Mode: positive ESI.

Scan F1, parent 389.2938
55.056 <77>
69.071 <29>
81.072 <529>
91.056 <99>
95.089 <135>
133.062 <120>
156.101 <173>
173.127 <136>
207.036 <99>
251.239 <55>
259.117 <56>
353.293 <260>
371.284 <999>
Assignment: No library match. Tentative formulas, best first: C22H37N4O2+ (64% of fragment height). Precursor loses H2O to 371.284. Fragments with one fitting formula: 81.072 C6H9+. Eluted at 432 s.

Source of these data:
Source given for the study: unidentified soil organisms
Mass spectrometer: TripleTOF 5600
Method: positive mode, TripleTOF 5600
Material: soil
Dataset: Nitrogen deposition soil samples
